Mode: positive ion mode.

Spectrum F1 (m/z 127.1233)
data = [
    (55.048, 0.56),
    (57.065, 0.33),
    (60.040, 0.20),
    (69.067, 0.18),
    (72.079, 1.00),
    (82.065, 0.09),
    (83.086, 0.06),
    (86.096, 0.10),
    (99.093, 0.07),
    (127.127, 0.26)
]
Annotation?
Tentative composition C7H15N2+. This scan alone may not settle the call. Some main peaks are unassigned, so the spectrum may be mixed. tR 13.0 min.

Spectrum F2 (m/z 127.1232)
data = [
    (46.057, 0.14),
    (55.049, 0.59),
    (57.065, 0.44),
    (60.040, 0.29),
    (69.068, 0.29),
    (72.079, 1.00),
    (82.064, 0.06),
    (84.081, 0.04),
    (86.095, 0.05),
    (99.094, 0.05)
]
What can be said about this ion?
Tentative composition C7H15N2+. This scan alone may not settle the call. Some main peaks are unassigned, so the spectrum may be mixed. tR 13.1 min.

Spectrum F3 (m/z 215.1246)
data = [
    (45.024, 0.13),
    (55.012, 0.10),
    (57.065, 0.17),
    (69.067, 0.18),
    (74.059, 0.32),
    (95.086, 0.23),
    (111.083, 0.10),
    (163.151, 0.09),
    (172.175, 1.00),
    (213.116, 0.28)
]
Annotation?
Mass differences fit C6H10O4 to 69.067. tR 11.9 min.

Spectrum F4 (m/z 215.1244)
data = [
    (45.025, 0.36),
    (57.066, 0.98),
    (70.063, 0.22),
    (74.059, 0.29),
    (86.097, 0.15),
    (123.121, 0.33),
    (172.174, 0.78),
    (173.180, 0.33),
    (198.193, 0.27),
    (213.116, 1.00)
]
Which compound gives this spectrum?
Unassigned. tR 13.0 min.

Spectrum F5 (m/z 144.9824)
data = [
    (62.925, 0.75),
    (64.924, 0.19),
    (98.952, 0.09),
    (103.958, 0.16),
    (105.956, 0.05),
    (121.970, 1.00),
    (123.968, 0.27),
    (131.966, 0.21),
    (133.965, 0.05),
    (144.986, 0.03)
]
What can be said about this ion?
Likely inorganic or metal-containing ion. Estimated probability 0.80. tR 11.8 min.

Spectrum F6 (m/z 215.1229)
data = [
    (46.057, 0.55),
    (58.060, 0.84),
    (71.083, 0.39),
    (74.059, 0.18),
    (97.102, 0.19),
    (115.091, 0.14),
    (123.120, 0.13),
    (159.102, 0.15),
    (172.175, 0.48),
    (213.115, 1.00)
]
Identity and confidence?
Low-mass fragments fit 97.102 C7H13+. tR 14.5 min.

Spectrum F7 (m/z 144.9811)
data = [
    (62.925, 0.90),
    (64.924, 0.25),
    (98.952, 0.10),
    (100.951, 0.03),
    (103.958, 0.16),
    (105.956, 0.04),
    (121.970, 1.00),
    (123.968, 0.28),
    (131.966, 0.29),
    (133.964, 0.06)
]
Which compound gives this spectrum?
Likely inorganic or metal-containing ion. Estimated probability 0.80. tR 15.4 min.

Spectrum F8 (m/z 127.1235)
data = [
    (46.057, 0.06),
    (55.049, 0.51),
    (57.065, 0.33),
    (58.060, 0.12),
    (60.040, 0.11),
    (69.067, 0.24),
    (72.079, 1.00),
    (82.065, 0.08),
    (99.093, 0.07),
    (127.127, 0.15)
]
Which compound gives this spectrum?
Low-mass fragments fit 82.065 C5H8N+. tR 14.9 min.

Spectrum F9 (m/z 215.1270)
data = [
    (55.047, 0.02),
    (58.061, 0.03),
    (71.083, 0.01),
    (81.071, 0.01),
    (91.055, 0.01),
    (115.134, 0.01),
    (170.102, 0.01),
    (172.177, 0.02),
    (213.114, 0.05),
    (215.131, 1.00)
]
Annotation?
Low-mass fragments fit 81.071 C6H9+. tR 13.1 min.

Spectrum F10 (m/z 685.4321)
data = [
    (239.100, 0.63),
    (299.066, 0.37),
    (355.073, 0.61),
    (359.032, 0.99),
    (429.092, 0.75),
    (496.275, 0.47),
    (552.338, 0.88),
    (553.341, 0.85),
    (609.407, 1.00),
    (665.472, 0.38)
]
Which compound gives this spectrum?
Tentative composition C42H63NaO4P+. Another ion of the same compound would help confirm this. tR 11.9 min.

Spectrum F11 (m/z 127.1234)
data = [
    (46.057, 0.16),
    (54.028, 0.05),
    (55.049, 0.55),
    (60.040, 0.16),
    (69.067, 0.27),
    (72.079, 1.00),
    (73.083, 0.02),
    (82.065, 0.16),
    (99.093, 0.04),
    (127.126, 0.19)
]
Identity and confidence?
Tentative composition C7H15N2+. This scan alone may not settle the call. Some main peaks are unassigned, so the spectrum may be mixed. tR 13.5 min.

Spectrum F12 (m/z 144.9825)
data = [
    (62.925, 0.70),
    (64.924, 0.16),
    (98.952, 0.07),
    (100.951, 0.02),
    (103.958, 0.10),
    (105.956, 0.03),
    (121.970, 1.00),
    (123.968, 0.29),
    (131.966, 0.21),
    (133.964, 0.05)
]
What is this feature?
Likely inorganic or metal-containing ion. Estimated probability 0.80. tR 11.7 min.

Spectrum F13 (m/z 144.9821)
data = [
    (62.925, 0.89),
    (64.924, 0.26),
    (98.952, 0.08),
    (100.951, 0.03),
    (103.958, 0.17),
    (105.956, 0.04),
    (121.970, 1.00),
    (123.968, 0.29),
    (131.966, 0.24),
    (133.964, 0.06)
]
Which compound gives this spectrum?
Likely inorganic or metal-containing ion. Estimated probability 0.80. tR 15.5 min.

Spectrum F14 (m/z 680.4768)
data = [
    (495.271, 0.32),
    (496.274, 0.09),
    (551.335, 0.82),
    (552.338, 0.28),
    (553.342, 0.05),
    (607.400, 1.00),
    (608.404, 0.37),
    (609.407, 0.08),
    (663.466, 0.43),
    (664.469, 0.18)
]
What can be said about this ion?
Tentative composition C42H67NO4P+. Some main peaks are unassigned, so the spectrum may be mixed. tR 11.9 min.

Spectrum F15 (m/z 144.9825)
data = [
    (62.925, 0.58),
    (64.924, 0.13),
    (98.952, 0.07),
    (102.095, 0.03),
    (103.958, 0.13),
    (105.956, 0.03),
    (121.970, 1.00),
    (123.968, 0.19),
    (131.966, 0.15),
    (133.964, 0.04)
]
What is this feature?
Likely inorganic or metal-containing ion. Estimated probability 0.80. tR 11.7 min.

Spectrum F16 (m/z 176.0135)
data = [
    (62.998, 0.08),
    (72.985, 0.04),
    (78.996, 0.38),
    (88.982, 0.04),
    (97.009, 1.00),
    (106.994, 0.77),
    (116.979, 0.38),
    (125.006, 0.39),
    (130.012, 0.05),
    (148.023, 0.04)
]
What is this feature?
Probably not a sample metabolite as such: calcium adduct ion, CaC8H8O2+. Estimated probability 0.65. tR 15.9 min.

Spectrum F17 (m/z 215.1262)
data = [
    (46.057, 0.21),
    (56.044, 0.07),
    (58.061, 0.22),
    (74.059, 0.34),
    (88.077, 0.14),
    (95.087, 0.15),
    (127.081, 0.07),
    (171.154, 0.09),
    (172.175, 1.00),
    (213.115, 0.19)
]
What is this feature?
No annotation. tR 11.8 min.

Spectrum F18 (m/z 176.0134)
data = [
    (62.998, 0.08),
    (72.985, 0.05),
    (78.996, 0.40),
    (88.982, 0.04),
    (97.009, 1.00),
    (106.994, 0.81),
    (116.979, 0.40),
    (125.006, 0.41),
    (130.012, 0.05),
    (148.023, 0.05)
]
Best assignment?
Probably not a sample metabolite as such: calcium adduct ion, CaC8H8O2+. Estimated probability 0.65. tR 15.9 min.

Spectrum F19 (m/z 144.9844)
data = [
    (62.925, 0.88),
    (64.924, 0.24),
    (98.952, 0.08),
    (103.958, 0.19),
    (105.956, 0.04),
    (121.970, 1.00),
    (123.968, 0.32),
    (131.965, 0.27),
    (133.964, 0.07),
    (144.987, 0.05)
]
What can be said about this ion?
Likely inorganic or metal-containing ion. Estimated probability 0.80. tR 15.4 min.

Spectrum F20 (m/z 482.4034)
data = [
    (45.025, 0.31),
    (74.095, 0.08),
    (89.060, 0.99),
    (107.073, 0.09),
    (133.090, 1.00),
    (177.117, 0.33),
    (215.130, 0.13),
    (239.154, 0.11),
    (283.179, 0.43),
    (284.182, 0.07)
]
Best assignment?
Tentative composition C25H56NO7+. This scan alone may not settle the call. Estimated probability 0.66. tR 13.7 min.

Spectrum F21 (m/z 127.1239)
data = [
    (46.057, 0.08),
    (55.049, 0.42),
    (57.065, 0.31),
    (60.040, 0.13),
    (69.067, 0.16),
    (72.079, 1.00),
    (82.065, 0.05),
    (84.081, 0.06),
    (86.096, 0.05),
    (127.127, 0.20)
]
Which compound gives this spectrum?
Low-mass fragments fit 86.096 C5H12N+, 84.081 C5H10N+. tR 13.3 min.

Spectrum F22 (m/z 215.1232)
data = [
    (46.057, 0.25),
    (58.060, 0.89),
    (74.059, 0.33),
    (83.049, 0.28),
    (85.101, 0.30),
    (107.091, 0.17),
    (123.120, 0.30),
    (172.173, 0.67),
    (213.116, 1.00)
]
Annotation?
Low-mass fragments fit 85.101 C6H13+. tR 14.2 min.

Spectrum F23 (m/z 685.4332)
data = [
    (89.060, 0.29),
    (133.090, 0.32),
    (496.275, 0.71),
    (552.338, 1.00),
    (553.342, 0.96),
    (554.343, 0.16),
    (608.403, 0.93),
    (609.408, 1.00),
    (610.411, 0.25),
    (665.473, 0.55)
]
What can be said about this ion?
Likely Tris(2,4-di-tert-butylphenyl)phosphate, CC(C)(C)c1ccc(OP(=O)(Oc2ccc(C(C)(C)C)cc2C(C)(C)C)Oc2ccc(C(C)(C)C)cc2C(C)(C)C)c(C(C)(C)C)c1 (C42H63O4P, [M+Na]+). Another ion of the same compound would help confirm this. Estimated probability 0.71. tR 12.0 min.

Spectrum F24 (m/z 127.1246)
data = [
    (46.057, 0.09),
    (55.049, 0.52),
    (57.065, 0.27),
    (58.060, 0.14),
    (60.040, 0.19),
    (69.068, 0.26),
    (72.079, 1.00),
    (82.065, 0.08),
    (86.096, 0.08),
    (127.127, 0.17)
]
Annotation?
Low-mass fragments fit 82.065 C5H8N+. tR 13.5 min.

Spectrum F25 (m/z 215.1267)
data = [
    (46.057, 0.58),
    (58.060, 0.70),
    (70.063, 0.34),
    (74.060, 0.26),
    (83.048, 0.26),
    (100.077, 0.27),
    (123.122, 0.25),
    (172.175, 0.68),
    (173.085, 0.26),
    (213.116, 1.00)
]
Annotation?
No confident match or formula. tR 12.8 min.

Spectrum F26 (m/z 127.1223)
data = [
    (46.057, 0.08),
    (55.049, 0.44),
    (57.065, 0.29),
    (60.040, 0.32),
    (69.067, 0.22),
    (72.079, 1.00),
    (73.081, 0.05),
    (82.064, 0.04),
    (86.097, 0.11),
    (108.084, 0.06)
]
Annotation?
Tentative composition C7H15N2+. This scan alone may not settle the call. Some main peaks are unassigned, so the spectrum may be mixed. tR 13.5 min.

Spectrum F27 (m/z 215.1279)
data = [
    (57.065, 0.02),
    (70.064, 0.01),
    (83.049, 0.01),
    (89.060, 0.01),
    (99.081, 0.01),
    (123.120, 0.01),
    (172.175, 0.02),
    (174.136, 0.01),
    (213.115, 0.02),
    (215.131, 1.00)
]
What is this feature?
Low-mass fragments fit 99.081 C6H11O+, 89.060 C4H9O2+. Possible markers: 89.060 (polyethylene glycol unit). tR 12.7 min.

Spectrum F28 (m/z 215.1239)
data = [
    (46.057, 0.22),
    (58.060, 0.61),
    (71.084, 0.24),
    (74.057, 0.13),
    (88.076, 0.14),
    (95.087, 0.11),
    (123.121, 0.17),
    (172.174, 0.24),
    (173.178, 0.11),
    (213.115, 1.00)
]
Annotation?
Unknown. tR 15.2 min.

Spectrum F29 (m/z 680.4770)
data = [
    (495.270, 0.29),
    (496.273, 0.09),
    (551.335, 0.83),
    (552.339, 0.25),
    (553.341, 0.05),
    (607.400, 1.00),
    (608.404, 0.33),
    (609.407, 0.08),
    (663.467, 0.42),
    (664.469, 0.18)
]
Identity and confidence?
Tentative composition C42H67NO4P+. This scan alone may not settle the call. Some main peaks are unassigned, so the spectrum may be mixed. tR 12.0 min.

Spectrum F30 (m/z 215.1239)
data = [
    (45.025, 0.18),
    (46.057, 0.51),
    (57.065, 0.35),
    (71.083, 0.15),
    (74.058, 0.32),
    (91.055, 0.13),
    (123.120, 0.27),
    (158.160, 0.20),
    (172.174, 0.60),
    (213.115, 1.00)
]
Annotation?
No annotation. tR 14.5 min.

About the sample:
Organism or sample type: Taonia atomaria
Instrument: LCMS-qTOF
Preparation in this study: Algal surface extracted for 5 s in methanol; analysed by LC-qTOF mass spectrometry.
Study design: Surface metabolites of the brown alga Taonia atomaria were extracted by a brief methanol dip as part of the EMBRC-France EMPREINTES project.
Extract: methanol, 5 s surface dip
Material: algal surface extract
Project: Taonia atomaria EMPREINTES project
Keywords: Seaweed Surface Metabolomics
Accession: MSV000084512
